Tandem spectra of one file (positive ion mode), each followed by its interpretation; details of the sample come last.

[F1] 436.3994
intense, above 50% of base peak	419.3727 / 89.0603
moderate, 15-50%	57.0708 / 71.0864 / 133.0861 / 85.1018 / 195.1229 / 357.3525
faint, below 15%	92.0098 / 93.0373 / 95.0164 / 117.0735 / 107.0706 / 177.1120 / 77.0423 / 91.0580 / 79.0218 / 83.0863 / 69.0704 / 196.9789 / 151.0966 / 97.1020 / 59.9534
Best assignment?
Ion formula C24H54NO5+; adduct and structure open. Class: Organooxygen compounds. tR 2914 s.
Annotated peaks: 57.0708 = C4H9+ | 71.0864 = C5H11+ | 85.1018 = C6H13+ | 107.0706 = C4H11O3+ | 195.1229 = C8H19O5+

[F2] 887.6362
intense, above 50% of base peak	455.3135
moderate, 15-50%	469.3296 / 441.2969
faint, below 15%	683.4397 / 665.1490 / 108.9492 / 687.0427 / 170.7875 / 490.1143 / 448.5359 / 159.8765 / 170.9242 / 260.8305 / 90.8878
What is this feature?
Tentatively 2-O-(8-methylnonyl) 1-O-nonyl benzene-1,2-dicarboxylate, CCCCCCCCCOC(=O)c1ccccc1C(=O)OCCCCCCCC(C)C or a related isomer (C27H44O4, [2M+Na]+). Class: Benzene and substituted derivatives. Another ion of the same compound would help confirm this. tR 3249 s.
Annotated peaks: 455.3135 = C27H44NaO4+ | 469.3296 = C28H46NaO4+

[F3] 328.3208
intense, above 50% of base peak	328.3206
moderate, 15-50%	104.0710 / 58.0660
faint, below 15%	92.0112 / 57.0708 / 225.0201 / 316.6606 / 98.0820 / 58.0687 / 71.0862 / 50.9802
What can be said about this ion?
Ion formula C20H42NO2+; adduct and structure open. This scan alone may not settle the call. tR 2973 s.
Annotated peaks: 57.0708 = C4H9+ | 58.0660 = C3H8N+ | 71.0862 = C5H11+ | 104.0710 = C4H10NO2+ | 328.3206 = precursor
Ranked candidates for C20H41NO2 [M+H]+: 2-[[(2R)-hexadecan-2-yl]amino]butanoic acid, CCCCCCCCCCCCCCC(C)NC(CC)C(=O)O (8%) | N,N-Dimethylsphingosine, CCCCCCCCCCCCCC=CC(O)C(CO)N(C)C (3%) | not listed (89%)

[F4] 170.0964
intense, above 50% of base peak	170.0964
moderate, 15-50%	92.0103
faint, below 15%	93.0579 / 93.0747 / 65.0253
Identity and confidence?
Ion formula probably C12H12N+. tR 3067 s.

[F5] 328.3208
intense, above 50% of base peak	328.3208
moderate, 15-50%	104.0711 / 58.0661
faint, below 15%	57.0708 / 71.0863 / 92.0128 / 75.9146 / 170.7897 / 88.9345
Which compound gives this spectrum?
Likely carboxymethyl-hexadecyl-dimethylazanium, CCCCCCCCCCCCCCCC[N+](C)(C)CC(=O)[O-] or a close isomer (C20H41NO2, [M+H]+). Class: Carboxylic acids and derivatives. tR 2939 s.
Annotated peaks: 57.0708 = C4H9+ | 58.0661 = C3H8N+ | 71.0863 = C5H11+ | 104.0711 = C4H10NO2+ | 328.3208 = precursor
Ranked candidates for C20H41NO2 [M+H]+: carboxymethyl-hexadecyl-dimethylazanium, CCCCCCCCCCCCCCCC[N+](C)(C)CC(=O)[O-] (80%) | not listed (20%)

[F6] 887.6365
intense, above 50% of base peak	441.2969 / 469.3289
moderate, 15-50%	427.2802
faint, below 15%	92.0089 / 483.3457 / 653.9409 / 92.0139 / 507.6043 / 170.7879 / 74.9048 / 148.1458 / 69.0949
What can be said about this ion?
Ion formula C54H88NaO8+; adduct and structure open. Another ion of the same compound would help confirm this. tR 3030 s.

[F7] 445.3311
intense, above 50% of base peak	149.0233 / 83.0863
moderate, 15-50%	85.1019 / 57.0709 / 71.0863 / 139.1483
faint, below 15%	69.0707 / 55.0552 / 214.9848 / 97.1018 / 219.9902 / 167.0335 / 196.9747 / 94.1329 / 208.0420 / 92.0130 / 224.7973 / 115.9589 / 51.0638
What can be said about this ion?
C28H45O4+; most likely C28H44O4 as [M+H]+. No structure assigned. tR 3262 s.
Annotated peaks: 55.0552 = C4H7+ | 57.0709 = C4H9+ | 69.0707 = C5H9+ | 71.0863 = C5H11+ | 83.0863 = C6H11+ | 85.1019 = C6H13+ | 97.1018 = C7H13+ | 139.1483 = C10H19+ | 149.0233 = C8H5O3+

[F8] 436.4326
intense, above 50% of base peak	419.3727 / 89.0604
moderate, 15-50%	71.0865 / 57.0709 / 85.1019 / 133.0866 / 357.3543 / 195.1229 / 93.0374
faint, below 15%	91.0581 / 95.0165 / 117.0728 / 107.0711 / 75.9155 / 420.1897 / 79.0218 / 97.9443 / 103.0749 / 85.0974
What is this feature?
Fragments with one fitting formula: 133.0866 C6H13O3+, 107.0711 C4H11O3+, 89.0604 C4H9O2+, 85.1019 C6H13+. Formula: undetermined. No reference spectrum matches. tR 2906 s.

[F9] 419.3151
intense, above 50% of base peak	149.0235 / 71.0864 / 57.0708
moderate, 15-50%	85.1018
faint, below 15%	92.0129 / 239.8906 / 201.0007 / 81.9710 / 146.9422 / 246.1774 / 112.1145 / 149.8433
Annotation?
Fragments with one fitting formula: 149.0235 C8H5O3+, 85.1018 C6H13+. Formula: undetermined. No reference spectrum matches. tR 3260 s.

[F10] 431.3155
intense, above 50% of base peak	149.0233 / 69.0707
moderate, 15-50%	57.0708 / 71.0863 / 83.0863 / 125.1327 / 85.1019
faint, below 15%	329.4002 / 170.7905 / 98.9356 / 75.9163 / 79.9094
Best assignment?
C27H43O4+; most likely C27H42O4 as [M+H]+. No structure assigned. Class: Benzene and substituted derivatives. tR 3141 s.
Annotated peaks: 57.0708 = C4H9+ | 69.0707 = C5H9+ | 71.0863 = C5H11+ | 83.0863 = C6H11+ | 85.1019 = C6H13+ | 125.1327 = C9H17+ | 149.0233 = C8H5O3+
Ranked candidates for C27H42O4 [M+H]+: CCCCCC=CCCOC(=O)c1ccccc1C(=O)OCCCCCCCCCC (in silico) (15%) | 2-O-pent-4-enyl 1-O-tetradecyl benzene-1,2-dicarboxylate, C=CCCCOC(=O)c1ccccc1C(=O)OCCCCCCCCCCCCCC (5%) | C=C(C)CCOC(=O)c1ccccc1C(=O)OCCCCCCCCCCCCCC (5%) | not listed (75%)

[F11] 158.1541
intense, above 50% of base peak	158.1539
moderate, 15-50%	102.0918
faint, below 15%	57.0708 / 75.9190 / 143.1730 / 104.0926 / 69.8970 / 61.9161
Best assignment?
C9H20NO+; most likely C9H19NO as [M+H]+. No structure assigned. tR 3024 s.

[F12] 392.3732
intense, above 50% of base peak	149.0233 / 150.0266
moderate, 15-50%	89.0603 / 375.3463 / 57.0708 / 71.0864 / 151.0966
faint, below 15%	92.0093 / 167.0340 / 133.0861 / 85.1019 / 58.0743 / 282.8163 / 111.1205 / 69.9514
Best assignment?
C22H50NO4+; most likely C22H46O4 as [M+NH4]+. No structure assigned. tR 2925 s.

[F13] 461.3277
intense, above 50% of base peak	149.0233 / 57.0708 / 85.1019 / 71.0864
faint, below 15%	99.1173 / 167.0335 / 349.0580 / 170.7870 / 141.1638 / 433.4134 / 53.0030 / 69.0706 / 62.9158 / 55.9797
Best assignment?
Fragments with one fitting formula: 99.1173 C7H15+, 85.1019 C6H13+. Formula: undetermined. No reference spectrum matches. tR 2956 s.

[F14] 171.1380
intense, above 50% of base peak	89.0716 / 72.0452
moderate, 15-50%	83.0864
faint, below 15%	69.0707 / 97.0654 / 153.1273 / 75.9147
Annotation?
C10H19O2+; most likely C10H18O2 as [M+H]+. No structure assigned. tR 3300 s.

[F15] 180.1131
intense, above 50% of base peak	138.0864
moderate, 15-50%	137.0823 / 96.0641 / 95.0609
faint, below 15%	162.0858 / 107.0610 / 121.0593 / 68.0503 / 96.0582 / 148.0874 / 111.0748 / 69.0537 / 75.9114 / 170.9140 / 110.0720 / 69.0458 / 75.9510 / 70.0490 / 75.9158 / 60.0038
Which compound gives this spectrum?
Fragments with one fitting formula: 137.0823 C6H9N4+, 95.0609 C5H7N2+. Formula: undetermined. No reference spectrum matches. tR 3292 s.

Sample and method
Instrument: Q Exactive
Sample: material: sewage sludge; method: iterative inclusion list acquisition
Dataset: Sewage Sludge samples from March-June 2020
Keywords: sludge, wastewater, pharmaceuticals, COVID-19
